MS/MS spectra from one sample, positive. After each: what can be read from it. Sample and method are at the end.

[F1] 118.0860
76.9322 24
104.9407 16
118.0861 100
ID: Ion formula probably C5H12NO2+. A better scan would help confirm this. Retention time: 8.4 min.

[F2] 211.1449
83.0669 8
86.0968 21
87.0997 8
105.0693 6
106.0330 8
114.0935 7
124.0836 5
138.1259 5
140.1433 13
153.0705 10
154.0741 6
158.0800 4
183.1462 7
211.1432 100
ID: Likely formula C11H18N2O2 ([M+H]+, ion C11H19N2O2+). Retention time: 8.7 min.

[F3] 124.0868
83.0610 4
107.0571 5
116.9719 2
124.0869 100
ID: Composition C6H10N3+; not identified further. A better scan would help confirm this. Retention time: 8.0 min.

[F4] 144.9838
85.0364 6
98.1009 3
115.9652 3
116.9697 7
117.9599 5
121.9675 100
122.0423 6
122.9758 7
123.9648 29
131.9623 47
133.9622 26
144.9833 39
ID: Ion formula probably C5H2N2NaS+. A better scan would help confirm this. Much of the strong signal is not assigned to this ion. Retention time: 9.3 min.

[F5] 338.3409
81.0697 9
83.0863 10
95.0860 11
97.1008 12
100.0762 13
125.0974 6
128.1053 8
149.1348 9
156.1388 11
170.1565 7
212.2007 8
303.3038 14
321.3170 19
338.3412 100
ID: Composition C22H44NO+; not identified further. Retention time: 7.8 min.

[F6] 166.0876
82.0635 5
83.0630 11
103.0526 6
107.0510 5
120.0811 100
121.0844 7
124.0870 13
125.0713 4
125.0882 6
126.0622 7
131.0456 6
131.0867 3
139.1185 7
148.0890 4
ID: Losses from the precursor: CH2O2 to 120.0811. Low-mass fragments fit 120.0811 C8H10N+. Often a marker: 120.0811 (phenylalanine immonium); isomers are possible. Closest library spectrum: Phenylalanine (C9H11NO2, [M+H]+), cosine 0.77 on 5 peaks; too weak to name it. Retention time: 8.6 min.

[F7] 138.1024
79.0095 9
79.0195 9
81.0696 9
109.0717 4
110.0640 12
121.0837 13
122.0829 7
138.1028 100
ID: Ion formula probably C7H12N3+. Retention time: 9.2 min.

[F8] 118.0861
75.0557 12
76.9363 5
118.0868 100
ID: Ion formula probably C5H12NO2+. A better scan would help confirm this. Retention time: 9.0 min.

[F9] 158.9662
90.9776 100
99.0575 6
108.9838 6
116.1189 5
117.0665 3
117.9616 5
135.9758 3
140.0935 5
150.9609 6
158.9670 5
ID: Likely inorganic or metal-containing ion. Retention time: 10.0 min.

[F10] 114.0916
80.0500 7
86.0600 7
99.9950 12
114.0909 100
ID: Likely formula C6H11NO ([M+H]+, ion C6H12NO+). Retention time: 9.0 min.
Chance of each structure for C6H11NO [M+H]+: 1-Ethyl-2-pyrrolidinone, CCN1CCCC1=O, p=0.42; ethyl (E)-but-2-enimidate, CC=CC(=N)OCC, p=0.05; 3-ethyl-2-methylidene-1,3-oxazolidine, C=C1OCCN1CC, p=0.04; something else, p=0.49
Fragment ions: 80.0500 C5H6N+ (loss of CH6O); 86.0600 C4H8NO+ (loss of C2H4); 114.0909 C6H12NO+ (precursor)

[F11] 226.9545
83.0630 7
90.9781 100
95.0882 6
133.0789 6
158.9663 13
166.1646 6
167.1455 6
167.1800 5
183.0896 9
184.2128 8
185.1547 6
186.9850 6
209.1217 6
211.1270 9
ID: Likely inorganic or metal-containing ion. A better scan would help confirm this. Retention time: 10.0 min.

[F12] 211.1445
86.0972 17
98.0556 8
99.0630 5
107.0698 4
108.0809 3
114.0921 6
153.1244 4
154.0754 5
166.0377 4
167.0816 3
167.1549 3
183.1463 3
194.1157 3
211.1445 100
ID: Likely formula C11H18N2O2 ([M+H]+, ion C11H19N2O2+). Retention time: 8.2 min.

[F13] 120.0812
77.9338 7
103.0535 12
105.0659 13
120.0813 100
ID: Ion formula probably C8H10N+. Retention time: 8.9 min.

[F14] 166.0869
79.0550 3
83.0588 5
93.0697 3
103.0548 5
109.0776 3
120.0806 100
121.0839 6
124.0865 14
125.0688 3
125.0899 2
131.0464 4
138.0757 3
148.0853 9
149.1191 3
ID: Likely Phenylalanine, NC(Cc1ccccc1)C(=O)O (C9H11NO2, [M+H]+). Class: Carboxylic acids and derivatives. Retention time: 9.2 min.
Chance of each structure for C9H11NO2 [M+H]+: Phenylalanine, NC(Cc1ccccc1)C(=O)O, p=0.88; something else, p=0.12
Fragment ions: 103.0548 C8H7+ (loss of CH5NO2); 120.0806 C8H10N+ phenylalanine immonium

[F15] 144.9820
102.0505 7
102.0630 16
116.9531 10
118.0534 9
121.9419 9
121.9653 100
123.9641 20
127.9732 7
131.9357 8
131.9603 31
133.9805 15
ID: Ion formula probably C2H7ClO3P+. A better scan would help confirm this. Much of the strong signal is not assigned to this ion. Retention time: 8.5 min.

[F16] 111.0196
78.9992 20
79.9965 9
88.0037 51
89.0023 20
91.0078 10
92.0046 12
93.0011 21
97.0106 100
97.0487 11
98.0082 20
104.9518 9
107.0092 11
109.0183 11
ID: Ion formula probably C2H8O3P+. A better scan would help confirm this. Much of the strong signal is not assigned to this ion. Retention time: 8.7 min.

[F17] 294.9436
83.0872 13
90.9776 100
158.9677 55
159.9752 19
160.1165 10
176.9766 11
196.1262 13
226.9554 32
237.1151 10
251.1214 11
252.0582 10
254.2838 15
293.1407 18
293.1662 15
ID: No confident match or formula. Retention time: 10.0 min.

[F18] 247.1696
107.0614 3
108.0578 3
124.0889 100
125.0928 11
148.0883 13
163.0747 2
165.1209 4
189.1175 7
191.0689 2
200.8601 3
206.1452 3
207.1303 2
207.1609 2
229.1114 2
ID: Ion formula probably C16H23O2+. A better scan would help confirm this. Retention time: 10.0 min.
Fragment ions: 148.0883 C10H12O+•

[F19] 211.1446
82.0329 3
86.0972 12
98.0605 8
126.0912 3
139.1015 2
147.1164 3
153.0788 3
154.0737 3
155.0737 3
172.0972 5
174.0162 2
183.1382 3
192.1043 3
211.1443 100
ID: Likely formula C11H18N2O2 ([M+H]+, ion C11H19N2O2+). Retention time: 9.2 min.
Fragment ions: 86.0972 C5H12N+; 98.0605 C5H8NO+; 126.0912 C7H12NO+ (loss of C4H7NO); 153.0788 C8H11NO2+•; 154.0737 C7H10N2O2+•; 211.1443 C11H19N2O2+ (precursor)

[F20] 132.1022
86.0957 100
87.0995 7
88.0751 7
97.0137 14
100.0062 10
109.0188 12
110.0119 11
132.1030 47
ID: Likely formula C6H13NO2 ([M+H]+, ion C6H14NO2+). A better scan would help confirm this. Retention time: 8.5 min.
Chance of each structure for C6H13NO2 [M+H]+: Leucine, CC(C)CC(N)C(=O)O, p=0.47; Isoleucine, CCC(C)C(N)C(=O)O, p=0.06; something else, p=0.47
Fragment ions: 86.0957 C5H12N+ (loss of CH2O2); 88.0751 C4H10NO+ (loss of C2H4O); 132.1030 C6H14NO2+ (precursor)

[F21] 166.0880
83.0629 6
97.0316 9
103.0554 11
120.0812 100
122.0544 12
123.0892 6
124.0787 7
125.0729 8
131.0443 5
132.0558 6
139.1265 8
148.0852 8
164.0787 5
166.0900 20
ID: Losses from the precursor: CH2O2 to 120.0812. Low-mass fragments fit 120.0812 C8H10N+. Often a marker: 120.0812 (phenylalanine immonium); isomers are possible. Retention time: 8.1 min.

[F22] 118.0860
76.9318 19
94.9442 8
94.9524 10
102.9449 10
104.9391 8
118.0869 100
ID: Composition C5H12NO2+; not identified further. Retention time: 7.9 min.

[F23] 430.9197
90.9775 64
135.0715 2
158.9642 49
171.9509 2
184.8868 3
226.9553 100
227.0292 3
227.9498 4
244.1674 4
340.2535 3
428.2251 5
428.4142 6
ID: Likely inorganic or metal-containing ion. Retention time: 10.0 min.

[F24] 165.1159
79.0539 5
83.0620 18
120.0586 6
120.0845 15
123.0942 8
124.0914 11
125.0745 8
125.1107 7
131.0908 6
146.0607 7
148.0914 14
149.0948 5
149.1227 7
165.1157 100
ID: The ion at 83.0620 would be the monomer if this is a proton-bound dimer. Losses from the precursor: C2H7N to 120.0586. Retention time: 10.0 min.

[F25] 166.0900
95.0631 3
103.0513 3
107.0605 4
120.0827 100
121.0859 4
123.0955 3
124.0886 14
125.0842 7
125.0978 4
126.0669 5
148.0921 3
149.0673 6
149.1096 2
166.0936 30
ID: Ion formula probably C6H16NO2S+. A better scan would help confirm this. Retention time: 9.8 min.
Fragment ions: 120.0827 C5H14NS+ (loss of CH2O2)

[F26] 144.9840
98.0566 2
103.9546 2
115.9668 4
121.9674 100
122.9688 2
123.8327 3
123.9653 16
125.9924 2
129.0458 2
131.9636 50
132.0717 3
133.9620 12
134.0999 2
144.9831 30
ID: Ion formula probably C5H2N2NaS+. A better scan would help confirm this. Much of the strong signal is not assigned to this ion. Retention time: 9.8 min.

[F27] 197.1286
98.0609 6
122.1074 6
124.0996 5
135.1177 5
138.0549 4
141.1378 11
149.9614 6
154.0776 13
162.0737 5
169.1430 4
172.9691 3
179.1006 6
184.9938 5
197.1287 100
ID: Ion formula probably C10H17N2O2+. A better scan would help confirm this. Retention time: 7.5 min.

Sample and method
Species named by the depositors: Homo sapiens
Instrument: maXis
Method: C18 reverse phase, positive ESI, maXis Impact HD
Medium: tryptic soy broth
Extract: SPE, 100% methanol elution
Setting: anaerobic
Material: culture supernatant
Strain: Bacteroides vulgatus CL09T03C04
Data set: HMP cultures full set
MassIVE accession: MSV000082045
